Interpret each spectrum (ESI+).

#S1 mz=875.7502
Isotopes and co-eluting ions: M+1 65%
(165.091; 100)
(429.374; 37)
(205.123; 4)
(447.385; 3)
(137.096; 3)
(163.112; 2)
Ion formula probably C56H100NaO5+. Another ion of the same compound would help confirm this. (p = 0.83). Elutes at 12.6 min. CE 35.
Peak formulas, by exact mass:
  165.091 C10H13O2+
  429.374 C29H49O2+

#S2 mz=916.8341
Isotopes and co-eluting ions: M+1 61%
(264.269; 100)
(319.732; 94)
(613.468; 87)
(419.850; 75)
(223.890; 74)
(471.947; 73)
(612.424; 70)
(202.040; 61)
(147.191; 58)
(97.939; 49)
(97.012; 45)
The ion is C58H110NO6+. Some main peaks are unassigned, so the spectrum may be mixed. Elutes at 12.7 min. CE 35.

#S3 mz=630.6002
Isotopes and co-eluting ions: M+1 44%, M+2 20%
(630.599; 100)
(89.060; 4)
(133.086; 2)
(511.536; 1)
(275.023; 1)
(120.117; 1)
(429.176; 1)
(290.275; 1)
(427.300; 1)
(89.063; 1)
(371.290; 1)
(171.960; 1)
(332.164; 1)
Low-mass fragments fit 89.060 C4H9O2+. Often a marker: 89.060 (polyethylene glycol unit); isomers are possible. Elutes at 12.7 min. CE 35.

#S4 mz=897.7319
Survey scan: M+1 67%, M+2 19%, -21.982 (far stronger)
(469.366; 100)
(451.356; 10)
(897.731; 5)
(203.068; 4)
Ion formula probably C55H102KO6+. Elutes at 12.7 min. CE 35.

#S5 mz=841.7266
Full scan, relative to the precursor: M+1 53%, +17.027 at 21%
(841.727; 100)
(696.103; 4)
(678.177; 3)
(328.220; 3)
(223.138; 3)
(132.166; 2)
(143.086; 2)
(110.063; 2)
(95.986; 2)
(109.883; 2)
Ion formula probably C52H98NaO6+. This scan alone may not settle the call. Elutes at 12.7 min. CE 35.

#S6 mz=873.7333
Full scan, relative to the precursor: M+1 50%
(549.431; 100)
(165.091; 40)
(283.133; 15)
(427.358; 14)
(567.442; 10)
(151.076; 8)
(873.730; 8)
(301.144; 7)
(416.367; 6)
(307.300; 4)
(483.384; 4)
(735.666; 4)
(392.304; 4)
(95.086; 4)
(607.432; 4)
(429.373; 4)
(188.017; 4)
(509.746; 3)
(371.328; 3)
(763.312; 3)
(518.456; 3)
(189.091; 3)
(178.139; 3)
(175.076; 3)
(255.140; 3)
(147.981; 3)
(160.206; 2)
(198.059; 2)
Ion formula probably C58H97O5+. This scan alone may not settle the call. (p = 0.70). Elutes at 12.7 min. CE 35.
Peak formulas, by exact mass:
  151.076 C9H11O2+
  165.091 C10H13O2+
  283.133 C18H19O3+
  301.144 C18H21O4+
  307.300 C21H39O+
  427.358 C29H47O2+
  549.431 C37H57O3+
  567.442 C37H59O4+
  873.730 precursor

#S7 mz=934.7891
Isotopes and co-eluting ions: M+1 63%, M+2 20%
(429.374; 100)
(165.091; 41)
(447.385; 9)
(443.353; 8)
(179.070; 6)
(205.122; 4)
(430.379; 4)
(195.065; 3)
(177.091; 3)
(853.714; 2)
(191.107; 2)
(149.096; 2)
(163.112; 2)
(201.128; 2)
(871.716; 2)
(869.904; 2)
[M+NH4]+ of C60H100O6; a weak lead is Cc1c(C)c2c(c(C)c1O)CC(CC(=O)OC1Cc3c(C)c(O)c(C)c(C)c3OC1(C)CCCC(C)CCCC(C)CCCC(C)C)C(C)(CCCC(C)CCCC(C)CCCC(C)C)O2 or something close to it. Likely class: Prenol lipids. (p = 0.51). Elutes at 12.7 min. CE 35.
Peak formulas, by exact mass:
  165.091 C10H13O2+
  179.070 C10H11O3+
  205.122 C13H17O2+
  429.374 C29H49O2+
  443.353 C29H47O3+
  447.385 C29H51O3+
Ranked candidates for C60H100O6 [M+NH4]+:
  Cc1c(C)c2c(c(C)c1O)CC(CC(=O)OC1Cc3c(C)c(O)c(C)c(C)c3OC1(C)CCCC(C)CCCC(C)CCCC(C)C)C(C)(CCCC(C)CCCC(C)CCCC(C)C)O2 (0.45)
  none of these (0.55)

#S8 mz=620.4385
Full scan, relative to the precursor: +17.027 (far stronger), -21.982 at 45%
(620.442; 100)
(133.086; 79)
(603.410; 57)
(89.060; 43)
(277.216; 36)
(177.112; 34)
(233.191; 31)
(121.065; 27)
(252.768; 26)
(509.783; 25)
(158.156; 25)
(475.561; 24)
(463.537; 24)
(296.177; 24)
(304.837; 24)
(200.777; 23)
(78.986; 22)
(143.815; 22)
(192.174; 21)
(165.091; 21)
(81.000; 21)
Ion formula probably C32H62NO10+. (p = 0.68). Elutes at 12.7 min. CE 35.
Peak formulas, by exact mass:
  89.060 C4H9O2+
  121.065 C8H9O+
  165.091 C10H13O2+
  177.112 C8H17O4+
  192.174 C13H22N+
  233.191 C16H25O+
  277.216 C18H29O2+
  296.177 C20H24O2+•
  603.410 C32H59O10+ loss of NH3
  620.442 precursor

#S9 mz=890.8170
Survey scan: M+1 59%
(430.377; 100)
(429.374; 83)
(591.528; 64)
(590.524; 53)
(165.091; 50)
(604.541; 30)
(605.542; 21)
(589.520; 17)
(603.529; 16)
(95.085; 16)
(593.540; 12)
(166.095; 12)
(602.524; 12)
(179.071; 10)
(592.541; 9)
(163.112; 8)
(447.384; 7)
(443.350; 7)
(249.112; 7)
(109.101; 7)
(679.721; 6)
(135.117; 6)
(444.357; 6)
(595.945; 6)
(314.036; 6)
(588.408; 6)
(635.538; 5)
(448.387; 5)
Ion formula probably C56H108NO6+. Elutes at 12.7 min. CE 35.

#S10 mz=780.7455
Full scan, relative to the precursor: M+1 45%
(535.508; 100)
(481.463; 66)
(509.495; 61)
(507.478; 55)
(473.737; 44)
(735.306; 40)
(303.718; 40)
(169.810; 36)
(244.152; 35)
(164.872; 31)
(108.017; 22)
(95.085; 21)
Ion formula probably C49H98NO5+. Elutes at 12.7 min. CE 35.
Peak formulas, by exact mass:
  95.085 C7H11+
  481.463 C31H61O3+
  507.478 C33H63O3+
  509.495 C33H65O3+
  535.508 C35H67O3+

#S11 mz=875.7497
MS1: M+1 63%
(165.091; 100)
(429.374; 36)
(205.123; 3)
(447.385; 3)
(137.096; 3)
Ion formula probably C58H99O5+. Another ion of the same compound would help confirm this. (p = 0.70). Elutes at 12.7 min. CE 35.
Peak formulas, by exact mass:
  165.091 C10H13O2+
  429.374 C29H49O2+

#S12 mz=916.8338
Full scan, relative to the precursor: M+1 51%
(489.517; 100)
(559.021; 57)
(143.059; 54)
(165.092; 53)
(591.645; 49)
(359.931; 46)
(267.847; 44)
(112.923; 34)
Ion formula probably C58H110NO6+. Some main peaks are unassigned, so the spectrum may be mixed. Elutes at 12.7 min. CE 35.

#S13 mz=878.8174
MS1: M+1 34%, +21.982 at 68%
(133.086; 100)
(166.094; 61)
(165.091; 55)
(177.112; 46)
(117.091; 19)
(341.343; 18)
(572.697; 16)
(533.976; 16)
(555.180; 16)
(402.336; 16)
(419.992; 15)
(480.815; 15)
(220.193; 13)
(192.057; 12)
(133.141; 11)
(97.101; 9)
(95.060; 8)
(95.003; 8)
Ion formula probably C55H108NO6+. Elutes at 12.7 min. CE 35.
Peak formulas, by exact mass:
  97.101 C7H13+
  117.091 C6H13O2+
  165.091 C10H13O2+
  341.343 C22H45O2+
  402.336 C26H44NO2+

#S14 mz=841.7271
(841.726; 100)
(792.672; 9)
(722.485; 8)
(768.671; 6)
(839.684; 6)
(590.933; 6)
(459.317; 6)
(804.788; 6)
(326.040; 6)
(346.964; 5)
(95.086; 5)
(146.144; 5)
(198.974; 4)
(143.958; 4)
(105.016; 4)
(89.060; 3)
Ion formula probably C54H97O6+. This scan alone may not settle the call. Elutes at 12.7 min. CE 35.

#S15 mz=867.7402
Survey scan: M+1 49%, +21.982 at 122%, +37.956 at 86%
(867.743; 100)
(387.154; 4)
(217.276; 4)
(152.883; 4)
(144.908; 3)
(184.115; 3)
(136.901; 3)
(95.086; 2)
Ion formula probably C54H100NaO6+. This scan alone may not settle the call. Elutes at 12.7 min. CE 35.

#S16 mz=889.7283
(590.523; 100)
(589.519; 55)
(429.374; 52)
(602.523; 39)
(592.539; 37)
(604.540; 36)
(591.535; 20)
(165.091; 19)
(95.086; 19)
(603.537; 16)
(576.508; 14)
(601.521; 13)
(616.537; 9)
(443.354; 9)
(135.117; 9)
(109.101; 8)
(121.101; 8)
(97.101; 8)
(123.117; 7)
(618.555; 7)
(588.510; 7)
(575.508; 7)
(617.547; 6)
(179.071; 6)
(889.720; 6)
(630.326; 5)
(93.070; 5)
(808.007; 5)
Low-mass fragments fit 135.117 C10H15+, 123.117 C9H15+, 121.101 C9H13+, 109.101 C8H13+, 97.101 C7H13+, 95.086 C7H11+, 93.070 C7H9+. The spectrum may be mixed. Elutes at 12.7 min. CE 35.

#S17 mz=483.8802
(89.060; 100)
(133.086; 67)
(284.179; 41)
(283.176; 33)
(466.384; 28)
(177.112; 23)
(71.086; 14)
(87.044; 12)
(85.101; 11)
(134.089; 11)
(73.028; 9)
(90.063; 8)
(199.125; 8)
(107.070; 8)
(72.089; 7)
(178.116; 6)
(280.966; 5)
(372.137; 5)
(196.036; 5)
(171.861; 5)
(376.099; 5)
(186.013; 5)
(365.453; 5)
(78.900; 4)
Low-mass fragments fit 107.070 C4H11O3+, 89.060 C4H9O2+, 87.044 C4H7O2+, 85.101 C6H13+, 73.028 C3H5O2+, 71.086 C5H11+. Often a marker: 89.060 (polyethylene glycol unit); isomers are possible. The spectrum may be mixed. Elutes at 12.7 min. CE 35.

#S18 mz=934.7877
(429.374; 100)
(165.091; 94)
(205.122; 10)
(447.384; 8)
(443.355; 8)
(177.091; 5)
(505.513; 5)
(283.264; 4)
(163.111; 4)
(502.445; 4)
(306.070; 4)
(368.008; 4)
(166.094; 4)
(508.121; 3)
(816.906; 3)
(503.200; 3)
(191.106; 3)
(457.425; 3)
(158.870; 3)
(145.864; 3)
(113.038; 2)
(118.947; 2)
[M+NH4]+ of C60H100O6; a weak lead is Cc1c(C)c2c(c(C)c1O)CC(CC(=O)OC1Cc3c(C)c(O)c(C)c(C)c3OC1(C)CCCC(C)CCCC(C)CCCC(C)C)C(C)(CCCC(C)CCCC(C)CCCC(C)C)O2 or something close to it. Likely class: Prenol lipids. (p = 0.51). Elutes at 12.7 min. CE 35.
Peak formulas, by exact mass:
  163.111 C11H15O+
  165.091 C10H13O2+
  177.091 C11H13O2+
  205.122 C13H17O2+
  283.264 C18H35O2+
  429.374 C29H49O2+
  447.384 C29H51O3+
Ranked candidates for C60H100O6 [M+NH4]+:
  Cc1c(C)c2c(c(C)c1O)CC(CC(=O)OC1Cc3c(C)c(O)c(C)c(C)c3OC1(C)CCCC(C)CCCC(C)CCCC(C)C)C(C)(CCCC(C)CCCC(C)CCCC(C)C)O2 (0.45)
  none of these (0.55)

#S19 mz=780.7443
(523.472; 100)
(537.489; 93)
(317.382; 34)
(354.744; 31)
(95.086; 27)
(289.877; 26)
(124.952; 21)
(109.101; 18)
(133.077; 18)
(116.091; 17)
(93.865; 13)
Ion formula probably C49H98NO5+. Elutes at 12.7 min. CE 35.
Peak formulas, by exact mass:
  95.086 C7H11+
  109.101 C8H13+
  523.472 C33H63O4+
  537.489 C34H65O4+

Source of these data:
Source: Homo sapiens
Mass spectrometer: Obitrap ID-X Tribrid
Run details: clinical group: deceased body donor; material: tibial bone; method: reversed-phase C18, positive ESI, lipidomics; decomposition stage: Skeletonised; time: 219 days post-mortem
Project: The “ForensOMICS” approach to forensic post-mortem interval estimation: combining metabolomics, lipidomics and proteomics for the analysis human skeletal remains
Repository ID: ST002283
